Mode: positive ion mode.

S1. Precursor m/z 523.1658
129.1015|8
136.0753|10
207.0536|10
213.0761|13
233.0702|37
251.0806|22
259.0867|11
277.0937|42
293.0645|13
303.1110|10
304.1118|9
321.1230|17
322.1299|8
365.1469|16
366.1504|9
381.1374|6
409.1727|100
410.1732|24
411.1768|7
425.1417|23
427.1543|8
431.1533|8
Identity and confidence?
No annotation. Retention time: 182 s.

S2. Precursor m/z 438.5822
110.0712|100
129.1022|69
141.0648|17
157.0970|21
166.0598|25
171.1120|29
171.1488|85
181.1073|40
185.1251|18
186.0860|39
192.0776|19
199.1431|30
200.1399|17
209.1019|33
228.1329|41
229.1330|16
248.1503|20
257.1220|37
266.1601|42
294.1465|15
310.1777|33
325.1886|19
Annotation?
Unassigned. Retention time: 224 s.

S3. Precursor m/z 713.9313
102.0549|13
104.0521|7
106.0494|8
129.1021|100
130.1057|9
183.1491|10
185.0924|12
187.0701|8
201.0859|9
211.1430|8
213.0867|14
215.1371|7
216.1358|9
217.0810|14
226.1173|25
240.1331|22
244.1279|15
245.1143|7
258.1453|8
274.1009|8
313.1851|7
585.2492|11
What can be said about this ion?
Small ions: 106.0494 C3H8NO3+, 102.0549 C4H8NO2+. Retention time: 230 s.

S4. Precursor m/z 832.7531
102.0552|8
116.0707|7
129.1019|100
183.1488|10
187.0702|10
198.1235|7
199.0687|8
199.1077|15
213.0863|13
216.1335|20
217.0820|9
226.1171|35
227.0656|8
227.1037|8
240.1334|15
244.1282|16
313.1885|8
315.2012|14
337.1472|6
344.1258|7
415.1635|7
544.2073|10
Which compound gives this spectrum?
Small ions: 116.0707 C5H10NO2+, 102.0552 C4H8NO2+. Retention time: 230 s.

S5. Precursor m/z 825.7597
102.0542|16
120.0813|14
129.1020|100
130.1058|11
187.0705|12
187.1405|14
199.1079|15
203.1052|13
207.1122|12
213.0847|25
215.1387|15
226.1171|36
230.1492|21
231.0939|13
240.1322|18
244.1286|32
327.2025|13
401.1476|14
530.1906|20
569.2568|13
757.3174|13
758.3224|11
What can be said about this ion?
Small ions: 120.0813 C8H10N+, 102.0542 C4H8NO2+. Retention time: 234 s.

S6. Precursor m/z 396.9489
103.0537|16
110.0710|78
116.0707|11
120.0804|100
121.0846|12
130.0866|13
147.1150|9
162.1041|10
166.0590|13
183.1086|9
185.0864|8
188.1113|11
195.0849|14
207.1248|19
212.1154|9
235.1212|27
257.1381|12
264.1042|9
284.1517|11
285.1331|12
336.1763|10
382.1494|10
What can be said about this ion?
Small ions: 130.0866 C6H12NO2+, 120.0804 C8H10N+, 116.0707 C5H10NO2+, 103.0537 C8H7+. Often a marker: 120.0804 (phenylalanine immonium); isomers are possible. Retention time: 245 s.

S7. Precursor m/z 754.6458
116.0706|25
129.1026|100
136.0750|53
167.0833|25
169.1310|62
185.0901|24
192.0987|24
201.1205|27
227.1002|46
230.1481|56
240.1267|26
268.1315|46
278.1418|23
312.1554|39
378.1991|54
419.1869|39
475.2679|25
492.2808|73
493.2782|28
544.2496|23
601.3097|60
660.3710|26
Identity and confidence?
Small ions: 129.1026 C6H13N2O+, 116.0706 C5H10NO2+. Retention time: 254 s.

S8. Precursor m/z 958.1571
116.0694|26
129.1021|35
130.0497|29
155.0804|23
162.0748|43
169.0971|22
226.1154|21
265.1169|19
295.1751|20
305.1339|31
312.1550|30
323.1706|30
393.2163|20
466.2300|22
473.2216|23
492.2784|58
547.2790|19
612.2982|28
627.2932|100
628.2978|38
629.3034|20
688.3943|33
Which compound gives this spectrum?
Small ions: 130.0497 C5H8NO3+, 116.0694 C5H10NO2+. Retention time: 261 s.

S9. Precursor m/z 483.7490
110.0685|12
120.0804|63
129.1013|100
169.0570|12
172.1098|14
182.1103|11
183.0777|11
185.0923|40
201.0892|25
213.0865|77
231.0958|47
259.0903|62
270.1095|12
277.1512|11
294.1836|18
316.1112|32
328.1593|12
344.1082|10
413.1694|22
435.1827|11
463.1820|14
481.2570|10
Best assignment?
Small ions: 120.0804 C8H10N+. Often a marker: 120.0804 (phenylalanine immonium); isomers are possible. Retention time: 288 s.

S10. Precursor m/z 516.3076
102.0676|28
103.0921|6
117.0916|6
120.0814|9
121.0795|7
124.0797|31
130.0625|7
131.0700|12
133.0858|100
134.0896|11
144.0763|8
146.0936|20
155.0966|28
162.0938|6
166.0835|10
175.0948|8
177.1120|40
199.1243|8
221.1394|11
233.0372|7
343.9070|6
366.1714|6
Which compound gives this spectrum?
Small ions: 120.0814 C8H10N+, 117.0916 C6H13O2+. Retention time: 289 s.

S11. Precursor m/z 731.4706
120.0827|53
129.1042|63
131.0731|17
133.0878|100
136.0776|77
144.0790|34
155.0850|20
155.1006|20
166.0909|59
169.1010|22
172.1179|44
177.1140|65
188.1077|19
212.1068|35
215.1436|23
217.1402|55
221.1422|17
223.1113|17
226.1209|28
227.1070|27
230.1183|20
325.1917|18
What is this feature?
Small ions: 169.1010 C13H13+, 155.0850 C12H11+. Retention time: 319 s.

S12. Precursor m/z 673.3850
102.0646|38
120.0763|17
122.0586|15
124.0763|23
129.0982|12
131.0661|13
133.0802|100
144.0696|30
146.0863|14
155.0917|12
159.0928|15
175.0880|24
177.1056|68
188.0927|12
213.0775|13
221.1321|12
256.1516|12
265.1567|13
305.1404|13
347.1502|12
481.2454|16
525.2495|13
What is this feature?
Small ions: 124.0763 C7H10NO+, 102.0646 C3H8N3O+. Retention time: 344 s.

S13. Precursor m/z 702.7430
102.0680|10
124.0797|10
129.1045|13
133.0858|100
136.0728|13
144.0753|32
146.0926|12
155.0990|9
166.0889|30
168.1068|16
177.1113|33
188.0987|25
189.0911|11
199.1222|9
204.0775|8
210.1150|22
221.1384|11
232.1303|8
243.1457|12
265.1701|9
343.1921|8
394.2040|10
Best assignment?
Small ions: 144.0753 C5H10N3O2+. Retention time: 345 s.

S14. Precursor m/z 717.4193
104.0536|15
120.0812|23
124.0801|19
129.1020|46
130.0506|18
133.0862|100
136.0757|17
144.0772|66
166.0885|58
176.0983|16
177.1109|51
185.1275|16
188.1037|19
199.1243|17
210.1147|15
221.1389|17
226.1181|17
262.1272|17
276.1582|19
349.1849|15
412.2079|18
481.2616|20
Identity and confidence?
Small ions: 120.0812 C8H10N+. Often a marker: 120.0812 (phenylalanine immonium); isomers are possible. Retention time: 347 s.

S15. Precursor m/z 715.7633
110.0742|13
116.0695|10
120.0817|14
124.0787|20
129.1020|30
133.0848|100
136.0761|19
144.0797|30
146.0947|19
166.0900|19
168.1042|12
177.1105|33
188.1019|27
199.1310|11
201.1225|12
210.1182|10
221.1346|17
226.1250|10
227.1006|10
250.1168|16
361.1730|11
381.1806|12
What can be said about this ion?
Small ions: 136.0761 C8H10NO+, 120.0817 C8H10N+, 116.0695 C5H10NO2+. Often a marker: 136.0761 (tyrosine immonium); isomers are possible. Retention time: 347 s.

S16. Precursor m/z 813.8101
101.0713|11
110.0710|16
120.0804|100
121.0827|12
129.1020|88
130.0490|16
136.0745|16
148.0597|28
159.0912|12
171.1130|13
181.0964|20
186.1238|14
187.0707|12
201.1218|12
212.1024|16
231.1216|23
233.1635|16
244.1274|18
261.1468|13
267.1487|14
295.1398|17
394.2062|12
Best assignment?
Small ions: 120.0804 C8H10N+, 101.0713 C4H9N2O+. Often a marker: 120.0804 (phenylalanine immonium); isomers are possible. Retention time: 356 s.

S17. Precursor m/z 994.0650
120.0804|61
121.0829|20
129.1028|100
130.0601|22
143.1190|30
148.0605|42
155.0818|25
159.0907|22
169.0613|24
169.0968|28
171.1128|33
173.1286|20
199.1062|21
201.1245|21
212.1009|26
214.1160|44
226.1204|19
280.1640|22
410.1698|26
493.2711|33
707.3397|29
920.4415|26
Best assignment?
Small ions: 129.1028 C6H13N2O+, 120.0804 C8H10N+. Often a marker: 120.0804 (phenylalanine immonium); isomers are possible. Retention time: 356 s.

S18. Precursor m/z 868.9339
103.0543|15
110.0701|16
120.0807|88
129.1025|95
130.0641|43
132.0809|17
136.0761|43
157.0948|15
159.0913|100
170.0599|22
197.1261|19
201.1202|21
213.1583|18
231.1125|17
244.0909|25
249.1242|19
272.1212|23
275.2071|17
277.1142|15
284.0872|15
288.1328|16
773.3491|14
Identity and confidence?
Small ions: 136.0761 C8H10NO+, 132.0809 C9H10N+, 120.0807 C8H10N+, 103.0543 C8H7+. Often a marker: 136.0761 (tyrosine immonium), 120.0807 (phenylalanine immonium); isomers are possible. Retention time: 360 s.

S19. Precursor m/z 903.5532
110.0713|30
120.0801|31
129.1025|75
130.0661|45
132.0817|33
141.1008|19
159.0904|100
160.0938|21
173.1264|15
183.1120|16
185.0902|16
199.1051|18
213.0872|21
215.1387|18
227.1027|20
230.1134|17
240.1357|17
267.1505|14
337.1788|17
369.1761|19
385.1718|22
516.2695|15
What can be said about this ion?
Unknown. Retention time: 366 s.

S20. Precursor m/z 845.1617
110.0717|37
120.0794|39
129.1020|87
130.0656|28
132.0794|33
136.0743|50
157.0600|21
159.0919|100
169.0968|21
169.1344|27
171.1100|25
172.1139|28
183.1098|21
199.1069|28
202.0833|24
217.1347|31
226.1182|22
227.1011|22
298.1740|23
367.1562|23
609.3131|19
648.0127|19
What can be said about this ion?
Small ions: 169.1344 C9H17N2O+, 130.0656 C9H8N+. Often a marker: 130.0656 (indole methylene); isomers are possible. Retention time: 366 s.

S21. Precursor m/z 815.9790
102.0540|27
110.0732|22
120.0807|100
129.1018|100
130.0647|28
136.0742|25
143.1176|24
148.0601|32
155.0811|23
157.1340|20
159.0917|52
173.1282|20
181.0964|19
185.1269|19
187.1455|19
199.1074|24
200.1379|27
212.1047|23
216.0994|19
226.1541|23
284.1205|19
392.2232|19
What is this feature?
Small ions: 157.1340 C8H17N2O+, 130.0647 C9H8N+, 120.0807 C8H10N+, 102.0540 C4H8NO2+. Often a marker: 130.0647 (indole methylene), 120.0807 (phenylalanine immonium); isomers are possible. Retention time: 368 s.

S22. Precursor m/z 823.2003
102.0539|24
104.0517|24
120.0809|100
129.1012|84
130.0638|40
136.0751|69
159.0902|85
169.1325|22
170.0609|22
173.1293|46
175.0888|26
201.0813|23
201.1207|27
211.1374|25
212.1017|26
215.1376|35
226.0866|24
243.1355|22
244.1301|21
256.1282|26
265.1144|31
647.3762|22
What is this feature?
Small ions: 120.0809 C8H10N+, 102.0539 C4H8NO2+. Often a marker: 120.0809 (phenylalanine immonium); isomers are possible. Retention time: 368 s.

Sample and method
Sample origin: Homo sapiens
Acquired on: maXis
Material: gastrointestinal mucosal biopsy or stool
Method: aqueous extract, maXis
Data set: Human dataset
Repository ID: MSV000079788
